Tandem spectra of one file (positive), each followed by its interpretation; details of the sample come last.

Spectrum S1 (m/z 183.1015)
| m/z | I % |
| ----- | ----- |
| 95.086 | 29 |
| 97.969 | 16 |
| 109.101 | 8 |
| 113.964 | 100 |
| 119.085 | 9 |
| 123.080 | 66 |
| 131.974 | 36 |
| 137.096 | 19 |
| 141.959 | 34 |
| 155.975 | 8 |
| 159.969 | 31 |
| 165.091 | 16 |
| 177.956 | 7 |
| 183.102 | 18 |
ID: Ion formula C10H15O3+; adduct and structure open. This ion alone may not settle the call. Some main peaks are unassigned, so the spectrum may be mixed. Retention 88 s.

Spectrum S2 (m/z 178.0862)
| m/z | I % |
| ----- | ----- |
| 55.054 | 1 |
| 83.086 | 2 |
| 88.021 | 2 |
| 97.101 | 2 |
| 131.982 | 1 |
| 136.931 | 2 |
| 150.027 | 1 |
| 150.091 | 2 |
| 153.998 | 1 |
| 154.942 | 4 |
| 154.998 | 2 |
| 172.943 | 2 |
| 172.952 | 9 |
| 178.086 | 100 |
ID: Best ion formula, uncertain: C10H12NO2+. Retention 73 s.

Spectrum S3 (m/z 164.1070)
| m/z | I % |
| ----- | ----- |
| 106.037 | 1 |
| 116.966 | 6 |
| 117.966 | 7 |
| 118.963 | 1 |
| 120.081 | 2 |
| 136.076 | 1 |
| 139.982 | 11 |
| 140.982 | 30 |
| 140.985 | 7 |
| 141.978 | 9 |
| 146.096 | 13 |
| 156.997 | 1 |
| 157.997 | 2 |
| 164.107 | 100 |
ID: Best ion formula, uncertain: C10H14NO+. Retention 95 s.

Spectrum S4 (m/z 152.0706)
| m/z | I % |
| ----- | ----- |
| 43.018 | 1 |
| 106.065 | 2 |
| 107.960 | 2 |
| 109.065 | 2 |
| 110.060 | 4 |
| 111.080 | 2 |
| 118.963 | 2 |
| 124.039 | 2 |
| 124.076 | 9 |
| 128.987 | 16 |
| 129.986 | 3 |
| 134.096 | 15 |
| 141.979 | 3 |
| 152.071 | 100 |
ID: Ion formula C8H10NO2+; adduct and structure open. Retention 84 s.

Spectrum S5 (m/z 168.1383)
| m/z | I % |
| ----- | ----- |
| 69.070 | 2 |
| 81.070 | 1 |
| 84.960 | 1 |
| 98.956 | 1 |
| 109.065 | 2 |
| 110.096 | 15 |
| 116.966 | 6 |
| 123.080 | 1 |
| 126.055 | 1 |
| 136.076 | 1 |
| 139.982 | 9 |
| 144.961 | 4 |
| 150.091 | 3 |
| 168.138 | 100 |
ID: Ion formula C10H18NO+; adduct and structure open. A better scan would help confirm this. Retention 97 s.

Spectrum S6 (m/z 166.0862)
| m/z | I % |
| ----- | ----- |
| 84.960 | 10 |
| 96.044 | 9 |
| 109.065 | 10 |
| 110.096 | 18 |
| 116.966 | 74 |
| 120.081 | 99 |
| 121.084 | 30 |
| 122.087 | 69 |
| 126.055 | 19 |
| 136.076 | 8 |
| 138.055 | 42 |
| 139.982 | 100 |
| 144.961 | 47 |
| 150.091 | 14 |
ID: C9H12NO2+; most likely C9H11NO2 as [M+H]+. No structure assigned. Some main peaks are unassigned, so the spectrum may be mixed. Retention 103 s.

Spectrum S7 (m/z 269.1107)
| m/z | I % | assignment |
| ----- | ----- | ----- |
| 69.070 | 16 | C5H9+ |
| 81.070 | 12 | C6H9+ |
| 83.086 | 14 | C6H11+ |
| 95.085 | 16 | C7H11+ |
| 97.101 | 12 | C7H13+ |
| 107.085 | 12 | C8H11+ |
| 109.101 | 12 | C8H13+ |
| 121.101 | 11 |  |
| 140.068 | 34 | C5H11NNaO2+ |
| 152.032 | 62 | C5H7NNaO3+ |
| 170.042 | 17 | C5H9NNaO4+ (loss of C5H9NO) |
| 202.078 | 82 |  |
| 251.100 | 27 | C10H16N2NaO4+ (loss of H2O) |
| 269.111 | 100 | C10H18N2NaO5+ (precursor) |
ID: C10H18N2NaO5+; most likely C10H18N2O5 as [M+Na]+. No structure assigned. Likely class: Carboxylic acids and derivatives. A better scan would help confirm this. (p = 0.86). Retention 94 s.
Structure candidates for C10H18N2O5 [M+Na]+, most likely first: 0.07 gamma-glutamylvaline, CC(C)C(NC(=O)CCC(N)C(=O)O)C(=O)O | 0.05 CC(C)C(N)C(=O)OC(=O)CCC(N)C(=O)O | 0.88 other

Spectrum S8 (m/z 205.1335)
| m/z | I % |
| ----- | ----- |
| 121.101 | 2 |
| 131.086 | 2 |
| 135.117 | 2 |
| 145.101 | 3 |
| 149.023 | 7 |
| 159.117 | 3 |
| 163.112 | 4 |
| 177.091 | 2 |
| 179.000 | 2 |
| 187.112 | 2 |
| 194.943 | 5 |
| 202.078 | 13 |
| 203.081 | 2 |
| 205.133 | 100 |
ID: Best ion formula, uncertain: C12H17N2O+. This ion alone may not settle the call. Retention 74 s.

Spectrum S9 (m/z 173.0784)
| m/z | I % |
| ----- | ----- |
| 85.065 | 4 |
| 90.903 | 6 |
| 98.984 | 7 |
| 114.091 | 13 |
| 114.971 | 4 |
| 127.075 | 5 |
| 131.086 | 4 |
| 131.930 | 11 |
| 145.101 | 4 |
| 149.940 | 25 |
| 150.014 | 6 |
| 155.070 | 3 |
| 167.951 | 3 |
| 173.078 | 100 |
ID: Best ion formula, uncertain: C6H14NaO4+. The call may need more than this one scan. Retention 79 s.

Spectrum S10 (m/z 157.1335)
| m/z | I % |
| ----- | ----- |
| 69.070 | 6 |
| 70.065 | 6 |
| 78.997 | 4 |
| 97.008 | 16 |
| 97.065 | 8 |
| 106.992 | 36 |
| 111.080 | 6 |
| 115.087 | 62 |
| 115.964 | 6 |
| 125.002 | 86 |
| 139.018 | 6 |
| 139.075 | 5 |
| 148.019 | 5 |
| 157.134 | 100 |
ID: Ion formula C8H17N2O+; adduct and structure open. A better scan would help confirm this. Retention 73 s.

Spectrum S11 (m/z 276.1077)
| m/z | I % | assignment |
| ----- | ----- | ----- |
| 81.034 | 1 |  |
| 84.044 | 4 | C4H6NO+ |
| 96.044 | 4 | C5H6NO+ |
| 97.028 | 2 |  |
| 98.060 | 7 | C5H8NO+ |
| 109.028 | 3 |  |
| 126.055 | 22 | C6H8NO2+ |
| 127.039 | 2 |  |
| 138.055 | 100 | C7H8NO2+ |
| 144.065 | 26 | C6H10NO3+ |
| 168.066 | 17 | C8H10NO3+ |
| 186.076 | 12 | C8H12NO4+ (loss of C3H6O3) |
| 202.078 | 4 |  |
| 276.108 | 3 | C11H18NO7+ (precursor) |
ID: [M+H-H2O]+ of C11H19NO8, probably N-Acetylmuramic Acid, CC(=O)NC1C(O)OC(CO)C(O)C1OC(C)C(=O)O. Likely class: Organooxygen compounds. (p = 0.77). Retention 100 s.
Structure candidates, most likely first: 0.77 N-Acetylmuramic Acid, CC(=O)NC1C(O)OC(CO)C(O)C1OC(C)C(=O)O as [M+H-H2O]+ | 0.13 CC(O)=NC1C2OCC(O2)C(O)C1OC(C)C(=O)O as [M+H]+ | 0.10 other

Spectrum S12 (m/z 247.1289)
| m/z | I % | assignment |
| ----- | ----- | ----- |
| 55.054 | 2 |  |
| 72.081 | 100 | C4H10N+ valine immonium |
| 84.044 | 41 | C4H6NO+ |
| 102.055 | 2 |  |
| 118.086 | 87 | C5H12NO2+ (piece *NC(C(=O)O)C(C)C) |
| 130.050 | 21 | C5H8NO3+ (piece *C(=O)CCC(N)C(=O)O) |
| 156.102 | 5 | C8H14NO2+ (loss of C2H5NO3) |
| 184.097 | 31 | C9H14NO3+ (loss of CH5NO2) |
| 202.078 | 1 |  |
| 229.118 | 2 |  |
| 230.102 | 20 | C10H16NO5+ (loss of NH3) |
| 247.129 | 22 | C10H19N2O5+ (precursor) |
ID: [M+H]+ of C10H18N2O5, probably gamma-glutamylvaline, CC(C)C(NC(=O)CCC(N)C(=O)O)C(=O)O. Likely class: Carboxylic acids and derivatives. (p = 0.71). Retention 91 s.
Structure candidates for C10H18N2O5 [M+H]+, most likely first: 0.71 gamma-glutamylvaline, CC(C)C(NC(=O)CCC(N)C(=O)O)C(=O)O | 0.04 2-amino-5-[[(1S)-1-carboxybutyl]amino]-5-oxopentanoic acid, CCCC(NC(=O)CCC(N)C(=O)O)C(=O)O | 0.25 other

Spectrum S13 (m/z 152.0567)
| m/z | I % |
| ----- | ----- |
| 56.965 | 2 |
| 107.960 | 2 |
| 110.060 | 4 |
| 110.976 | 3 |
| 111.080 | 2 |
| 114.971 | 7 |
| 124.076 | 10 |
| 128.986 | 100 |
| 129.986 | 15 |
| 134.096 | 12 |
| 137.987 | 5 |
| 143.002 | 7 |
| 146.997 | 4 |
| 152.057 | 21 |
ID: Ion formula C5H6N5O+; adduct and structure open. A better scan would help confirm this. Retention 69 s.

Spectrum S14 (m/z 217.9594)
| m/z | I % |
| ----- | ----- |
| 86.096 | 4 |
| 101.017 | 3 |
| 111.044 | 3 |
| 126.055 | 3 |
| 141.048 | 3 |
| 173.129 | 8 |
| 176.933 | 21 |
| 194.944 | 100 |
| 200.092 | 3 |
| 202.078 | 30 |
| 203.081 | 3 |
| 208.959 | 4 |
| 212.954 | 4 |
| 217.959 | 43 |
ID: Likely salt cluster ion: C4H7NO3NaK2+. (p = 0.97). Retention 72 s.

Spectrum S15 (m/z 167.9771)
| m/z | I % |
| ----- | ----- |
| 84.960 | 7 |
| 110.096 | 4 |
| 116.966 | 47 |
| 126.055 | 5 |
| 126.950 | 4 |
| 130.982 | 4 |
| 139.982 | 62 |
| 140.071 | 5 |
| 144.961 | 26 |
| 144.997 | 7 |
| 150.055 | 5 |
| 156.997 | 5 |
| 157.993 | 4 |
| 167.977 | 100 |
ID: Likely inorganic or metal-containing ion. A better scan would help confirm this. (p = 0.78). Retention 82 s.

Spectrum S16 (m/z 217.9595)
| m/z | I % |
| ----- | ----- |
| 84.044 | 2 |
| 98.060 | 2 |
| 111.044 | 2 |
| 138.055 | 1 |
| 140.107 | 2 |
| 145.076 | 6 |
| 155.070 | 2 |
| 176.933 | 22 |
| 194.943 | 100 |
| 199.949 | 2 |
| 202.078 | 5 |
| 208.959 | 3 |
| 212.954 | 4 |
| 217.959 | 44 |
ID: Likely salt cluster ion: C4H7NO3NaK2+. (p = 0.97). Retention 101 s.

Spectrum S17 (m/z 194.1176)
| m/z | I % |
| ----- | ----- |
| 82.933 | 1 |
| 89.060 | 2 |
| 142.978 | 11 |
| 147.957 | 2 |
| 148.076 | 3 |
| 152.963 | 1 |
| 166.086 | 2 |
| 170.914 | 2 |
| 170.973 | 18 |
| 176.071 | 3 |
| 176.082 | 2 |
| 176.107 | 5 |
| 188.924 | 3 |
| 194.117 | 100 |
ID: Best ion formula, uncertain: C11H16NO2+. Retention 92 s.

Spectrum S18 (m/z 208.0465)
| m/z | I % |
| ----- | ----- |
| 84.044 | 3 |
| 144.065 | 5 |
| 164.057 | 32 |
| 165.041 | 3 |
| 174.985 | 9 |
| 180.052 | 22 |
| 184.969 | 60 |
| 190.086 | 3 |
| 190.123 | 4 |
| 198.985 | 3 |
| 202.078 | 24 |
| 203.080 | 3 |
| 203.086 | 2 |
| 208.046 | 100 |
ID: Ion formula C7H6N5O3+; adduct and structure open. Retention 76 s.

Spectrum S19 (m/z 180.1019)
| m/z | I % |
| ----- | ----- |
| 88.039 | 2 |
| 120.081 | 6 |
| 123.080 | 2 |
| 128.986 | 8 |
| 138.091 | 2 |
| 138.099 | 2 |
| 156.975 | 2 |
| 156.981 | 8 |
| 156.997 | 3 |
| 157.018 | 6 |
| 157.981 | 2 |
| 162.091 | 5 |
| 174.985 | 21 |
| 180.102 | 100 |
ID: C10H14NO2+; most likely C10H13NO2 as [M+H]+. No structure assigned. Retention 68 s.

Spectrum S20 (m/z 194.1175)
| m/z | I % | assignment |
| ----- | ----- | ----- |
| 58.065 | 12 | C3H8N+ |
| 59.073 | 1 |  |
| 135.044 | 39 | C8H7O2+ (loss of C3H9N) |
| 141.970 | 1 |  |
| 142.978 | 5 |  |
| 143.002 | 2 |  |
| 148.076 | 1 |  |
| 152.071 | 2 |  |
| 170.973 | 7 |  |
| 170.997 | 3 |  |
| 176.071 | 1 |  |
| 176.107 | 1 |  |
| 188.925 | 1 |  |
| 194.118 | 100 | C11H16NO2+ (precursor) |
ID: C11H16NO2+; most likely C11H16NO2 as [M]+. No structure assigned. (p = 0.84). Retention 69 s.
Structure candidates for C11H16NO2 [M]+, most likely first: 0.51 (4-carboxyphenyl)methyl-trimethylazanium, C[N+](C)(C)Cc1ccc(C(=O)O)cc1 | 0.06 (3-carboxyphenyl)methyl-trimethylazanium, C[N+](C)(C)Cc1cccc(C(=O)O)c1 | 0.43 other

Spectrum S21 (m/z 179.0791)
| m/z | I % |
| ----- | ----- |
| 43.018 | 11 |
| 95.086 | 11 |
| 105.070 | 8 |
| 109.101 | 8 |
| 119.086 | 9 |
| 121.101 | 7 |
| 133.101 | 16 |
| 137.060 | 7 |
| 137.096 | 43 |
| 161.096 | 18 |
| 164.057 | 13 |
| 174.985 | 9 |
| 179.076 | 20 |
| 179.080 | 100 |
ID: Ion formula C7H12N2NaO2+; adduct and structure open. This ion alone may not settle the call. Retention 79 s.

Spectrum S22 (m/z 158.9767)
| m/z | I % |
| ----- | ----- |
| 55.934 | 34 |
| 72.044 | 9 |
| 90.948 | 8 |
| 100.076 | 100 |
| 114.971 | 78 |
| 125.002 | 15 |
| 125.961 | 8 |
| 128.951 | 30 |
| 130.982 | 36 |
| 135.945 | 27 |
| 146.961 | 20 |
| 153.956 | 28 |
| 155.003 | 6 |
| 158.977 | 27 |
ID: Likely inorganic or metal-containing ion. (p = 0.80). Retention 72 s.

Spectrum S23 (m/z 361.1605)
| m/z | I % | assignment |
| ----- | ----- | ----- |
| 184.084 | 2 | C8H12N2O3+• |
| 202.078 | 15 |  |
| 203.081 | 1 |  |
| 203.086 | 3 |  |
| 244.105 | 3 | C10H16N2O5+• |
| 268.105 | 3 | C12H16N2O5+• |
| 269.113 | 16 | C12H17N2O5+ (loss of C3H8O3) |
| 293.113 | 2 | C14H17N2O5+ (loss of CH8O3) |
| 296.100 | 5 | C13H16N2O6+• |
| 315.119 | 3 | C13H19N2O7+ (loss of C2H6O) |
| 328.127 | 8 | C14H20N2O7+• |
| 331.150 | 2 | C14H23N2O7+ (loss of CH2O) |
| 346.137 | 5 | C14H22N2O8+• |
| 361.161 | 100 | C15H25N2O8+ (precursor) |
ID: Best ion formula, uncertain: C15H25N2O8+. (p = 0.53). Retention 71 s.

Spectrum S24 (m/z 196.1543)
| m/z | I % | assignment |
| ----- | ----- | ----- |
| 46.065 | 100 |  |
| 89.060 | 4 | C4H9O2+ |
| 130.982 | 5 |  |
| 136.076 | 5 |  |
| 142.982 | 3 |  |
| 144.997 | 8 |  |
| 150.091 | 4 |  |
| 172.952 | 4 |  |
| 172.974 | 9 |  |
| 172.993 | 11 |  |
| 178.086 | 8 |  |
| 178.123 | 4 |  |
| 190.985 | 18 |  |
| 192.964 | 4 |  |
ID: Best ion formula, uncertain: C8H22NO4+. The call may need more than this one scan. (p = 0.68). Retention 77 s.

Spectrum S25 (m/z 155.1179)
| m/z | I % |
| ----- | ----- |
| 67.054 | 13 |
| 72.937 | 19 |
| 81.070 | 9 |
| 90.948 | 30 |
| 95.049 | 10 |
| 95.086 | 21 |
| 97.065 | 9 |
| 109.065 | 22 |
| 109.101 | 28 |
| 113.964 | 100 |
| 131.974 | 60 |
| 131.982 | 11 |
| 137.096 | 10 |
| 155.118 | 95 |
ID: Best ion formula, uncertain: C8H15N2O+. This ion alone may not settle the call. Some main peaks are unassigned, so the spectrum may be mixed. Retention 85 s.

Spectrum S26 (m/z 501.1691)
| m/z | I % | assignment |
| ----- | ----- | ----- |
| 113.021 | 1 |  |
| 138.055 | 2 | C7H8NO2+ |
| 202.078 | 18 |  |
| 203.080 | 2 |  |
| 203.086 | 2 | C16H11+ |
| 208.058 | 2 | C8H11NNaO4+ |
| 226.069 | 12 | C8H13NNaO5+ |
| 244.079 | 4 | C8H15NNaO6+ |
| 298.090 | 13 | C11H17NNaO7+ |
| 351.117 | 2 | C14H20N2NaO7+ |
| 411.138 | 2 | C16H24N2NaO9+ (loss of C3H6O3) |
| 429.148 | 29 | C16H26N2NaO10+ (loss of C3H4O2) |
| 430.152 | 1 |  |
| 501.169 | 100 | C19H30N2NaO12+ (precursor) |
ID: [M+Na]+ of C19H30N2O12, probably (NAG)(anNAM)-None, CC(=O)NC1C(OC2C3COC(O3)C(NC(C)=O)C2OC(C)C(=O)O)OC(CO)C(O)C1O. A better scan would help confirm this. (p = 0.72). Retention 103 s.
Structure candidates for C19H30N2O12 [M+Na]+, most likely first: 0.72 (NAG)(anNAM)-None, CC(=O)NC1C(OC2C3COC(O3)C(NC(C)=O)C2OC(C)C(=O)O)OC(CO)C(O)C1O | 0.28 other

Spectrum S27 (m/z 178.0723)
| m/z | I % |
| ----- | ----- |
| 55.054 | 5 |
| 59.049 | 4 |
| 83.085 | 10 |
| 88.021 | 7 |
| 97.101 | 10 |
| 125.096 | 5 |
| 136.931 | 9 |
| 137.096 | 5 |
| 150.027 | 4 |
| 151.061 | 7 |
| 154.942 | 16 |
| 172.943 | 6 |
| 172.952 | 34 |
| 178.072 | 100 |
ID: Best ion formula, uncertain: C7H8N5O+. A better scan would help confirm this. Retention 86 s.

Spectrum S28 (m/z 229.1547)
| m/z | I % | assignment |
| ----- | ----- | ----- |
| 85.065 | 2 | C5H9O+ |
| 99.092 | 10 | C5H11N2+ |
| 107.086 | 2 | C8H11+ |
| 109.065 | 3 | C7H9O+ |
| 109.101 | 2 | C8H13+ |
| 123.080 | 2 |  |
| 151.039 | 2 |  |
| 151.112 | 2 | C10H15O+ (loss of CH6N2O2) |
| 183.149 | 11 | C10H19N2O+ (loss of CH2O2) |
| 193.122 | 2 |  |
| 200.919 | 5 |  |
| 202.078 | 4 |  |
| 218.929 | 2 |  |
| 229.155 | 100 | C11H21N2O3+ (precursor) |
ID: Best ion formula, uncertain: C11H21N2O3+. (p = 0.65). Retention 84 s.

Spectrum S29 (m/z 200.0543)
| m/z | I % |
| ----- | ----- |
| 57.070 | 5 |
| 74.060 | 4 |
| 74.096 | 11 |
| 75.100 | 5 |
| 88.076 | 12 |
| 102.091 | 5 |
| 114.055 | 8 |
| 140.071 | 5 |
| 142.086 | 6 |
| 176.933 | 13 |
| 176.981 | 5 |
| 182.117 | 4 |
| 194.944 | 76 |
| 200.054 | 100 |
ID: Best ion formula, uncertain: C7H7N5NaO+. This ion alone may not settle the call. Retention 80 s.

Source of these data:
Source given for the study: environmental samples
Sample: method: laboratory 19; extract: PPL solid-phase extraction; material: algae extract
Title: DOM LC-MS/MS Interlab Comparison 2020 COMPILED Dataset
